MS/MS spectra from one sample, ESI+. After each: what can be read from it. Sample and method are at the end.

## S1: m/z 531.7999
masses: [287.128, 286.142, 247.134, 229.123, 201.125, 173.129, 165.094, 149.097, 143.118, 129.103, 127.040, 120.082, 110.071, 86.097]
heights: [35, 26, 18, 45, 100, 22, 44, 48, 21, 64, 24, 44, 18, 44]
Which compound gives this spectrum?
Fragments with one fitting formula: 86.097 C5H12N+. No confident formula. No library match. RT 249 s.

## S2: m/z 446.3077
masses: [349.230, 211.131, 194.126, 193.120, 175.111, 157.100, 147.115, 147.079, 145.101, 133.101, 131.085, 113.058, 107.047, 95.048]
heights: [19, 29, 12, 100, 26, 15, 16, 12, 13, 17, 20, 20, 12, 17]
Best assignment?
Best ion formula, uncertain: C23H44NO7+. Another ion of the same compound would help confirm this. (p = 0.72). RT 314 s.
Annotated peaks: 95.048 C6H7O+; 107.047 C7H7O+; 113.058 C6H9O2+; 131.085 C10H11+; 133.101 C10H13+; 145.101 C11H13+; 147.079 C10H11O+; 147.115 C11H15+; 157.100 C12H13+; 175.111 C12H15O+; 193.120 C12H17O2+; 211.131 C12H19O3+

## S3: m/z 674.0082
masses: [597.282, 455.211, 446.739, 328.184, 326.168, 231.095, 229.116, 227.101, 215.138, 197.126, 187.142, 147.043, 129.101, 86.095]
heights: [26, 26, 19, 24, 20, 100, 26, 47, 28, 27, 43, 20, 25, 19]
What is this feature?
Fragments with one fitting formula: 86.095 C5H12N+. No confident formula. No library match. RT 275 s.

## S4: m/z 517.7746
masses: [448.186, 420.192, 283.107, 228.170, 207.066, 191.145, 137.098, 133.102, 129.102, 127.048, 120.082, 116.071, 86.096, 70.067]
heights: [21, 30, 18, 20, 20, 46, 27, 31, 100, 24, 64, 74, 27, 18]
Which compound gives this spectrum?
Fragments with one fitting formula: 116.071 C5H10NO2+, 86.096 C5H12N+. No confident formula. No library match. RT 249 s.

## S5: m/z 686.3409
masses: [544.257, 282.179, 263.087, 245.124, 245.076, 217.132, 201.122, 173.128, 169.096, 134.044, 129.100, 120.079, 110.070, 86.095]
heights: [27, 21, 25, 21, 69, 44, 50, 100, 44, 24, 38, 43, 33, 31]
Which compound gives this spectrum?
Fragments with one fitting formula: 86.095 C5H12N+. No confident formula. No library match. RT 270 s.

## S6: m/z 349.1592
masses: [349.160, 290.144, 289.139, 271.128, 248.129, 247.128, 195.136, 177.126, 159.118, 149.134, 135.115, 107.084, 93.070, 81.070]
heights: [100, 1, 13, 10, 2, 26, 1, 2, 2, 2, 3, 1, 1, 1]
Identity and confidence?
Ion C17H26NaO6+, likely [M+Na]+ of C17H26O6; structure open. Another ion of the same compound would help confirm this. (p = 0.76). RT 297 s.
Annotated peaks: 81.070 C6H9+; 93.070 C7H9+; 149.134 C11H17+; 159.118 C12H15+ (loss of C5H11NaO6); 247.128 C13H20NaO3+ (loss of C4H6O3); 271.128 C15H20NaO3+ (loss of C2H6O3); 289.139 C15H22NaO4+ (loss of C2H4O2); 349.160 precursor

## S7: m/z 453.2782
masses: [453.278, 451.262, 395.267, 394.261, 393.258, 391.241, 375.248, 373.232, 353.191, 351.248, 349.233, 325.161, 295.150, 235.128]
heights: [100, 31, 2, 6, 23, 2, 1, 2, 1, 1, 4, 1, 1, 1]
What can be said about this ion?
Ion C23H42NaO7+, likely [M+Na]+ of C23H42O7; structure open. RT 318 s.

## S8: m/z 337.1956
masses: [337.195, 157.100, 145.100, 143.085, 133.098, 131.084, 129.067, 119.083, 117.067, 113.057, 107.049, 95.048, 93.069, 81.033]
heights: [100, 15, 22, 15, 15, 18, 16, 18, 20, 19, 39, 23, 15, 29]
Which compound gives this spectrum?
Tentative formulas, best first: C14H29N2O7+ (95% of fragment height). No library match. RT 331 s.

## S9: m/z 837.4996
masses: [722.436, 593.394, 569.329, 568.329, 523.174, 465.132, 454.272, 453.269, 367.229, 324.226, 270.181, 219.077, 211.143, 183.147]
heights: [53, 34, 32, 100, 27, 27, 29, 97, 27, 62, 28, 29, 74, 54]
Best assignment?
No confident formula. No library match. RT 272 s.

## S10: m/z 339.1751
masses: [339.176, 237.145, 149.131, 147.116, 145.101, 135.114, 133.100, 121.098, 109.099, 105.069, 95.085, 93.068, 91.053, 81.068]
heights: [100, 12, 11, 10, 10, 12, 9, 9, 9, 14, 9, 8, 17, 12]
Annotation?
Best ion formula, uncertain: C16H28NaO6+. This spectrum alone may not be enough to confirm it. (p = 0.63). RT 335 s.
Annotated peaks: 145.101 C11H13+ (loss of C5H15NaO6); 237.145 C12H22NaO3+ (loss of C4H6O3); 339.176 precursor

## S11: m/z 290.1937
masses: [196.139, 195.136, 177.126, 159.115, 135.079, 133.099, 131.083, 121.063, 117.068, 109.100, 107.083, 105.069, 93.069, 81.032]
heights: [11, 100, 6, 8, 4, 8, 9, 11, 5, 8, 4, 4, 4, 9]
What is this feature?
Tentative formulas, best first: C14H28NO5+ (75% of fragment height). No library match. RT 280 s.

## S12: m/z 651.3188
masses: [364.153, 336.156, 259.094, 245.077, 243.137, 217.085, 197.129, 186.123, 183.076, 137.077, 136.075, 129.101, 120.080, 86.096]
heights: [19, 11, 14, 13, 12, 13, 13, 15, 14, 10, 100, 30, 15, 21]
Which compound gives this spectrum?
Fragments with one fitting formula: 86.096 C5H12N+. No confident formula. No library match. RT 257 s.

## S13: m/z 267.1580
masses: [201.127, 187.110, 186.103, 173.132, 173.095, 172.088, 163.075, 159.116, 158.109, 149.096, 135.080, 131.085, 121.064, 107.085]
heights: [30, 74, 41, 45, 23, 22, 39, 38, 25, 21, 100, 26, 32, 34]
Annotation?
Ion C15H23O4+, likely [M+H]+ of C15H22O4; structure open. (p = 0.82). RT 266 s.
Annotated peaks: 107.085 C8H11+ (loss of C7H12O4); 121.064 C8H9O+ (loss of C7H14O3); 131.085 C10H11+ (loss of C5H12O4); 135.080 C9H11O+ (loss of C6H12O3); 149.096 C10H13O+ (loss of C5H10O3); 159.116 C12H15+ (loss of C3H8O4); 163.075 C10H11O2+ (loss of C5H12O2); 173.095 C12H13O+ (loss of C3H10O3); 173.132 C13H17+ (loss of C2H6O4); 187.110 C13H15O+ (loss of C2H8O3); 201.127 C14H17O+ (loss of CH6O3)

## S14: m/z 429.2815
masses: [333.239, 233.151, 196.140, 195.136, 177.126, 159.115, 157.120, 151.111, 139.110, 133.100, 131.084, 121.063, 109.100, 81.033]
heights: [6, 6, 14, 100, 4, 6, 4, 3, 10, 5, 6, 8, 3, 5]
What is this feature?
Tentative formulas, best first: C23H41O7+ (93% of fragment height). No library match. RT 338 s.

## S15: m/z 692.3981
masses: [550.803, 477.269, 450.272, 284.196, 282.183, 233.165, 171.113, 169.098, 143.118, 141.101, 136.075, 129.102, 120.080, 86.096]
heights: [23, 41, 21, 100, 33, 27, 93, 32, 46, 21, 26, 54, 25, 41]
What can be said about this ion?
Fragments with one fitting formula: 86.096 C5H12N+. No confident formula. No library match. RT 259 s.

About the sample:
Source given for the study: food metagenome
Mass spectrometer: maXis
This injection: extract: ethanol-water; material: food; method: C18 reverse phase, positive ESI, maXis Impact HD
Title: GFOP - Food - Plate1-26;28
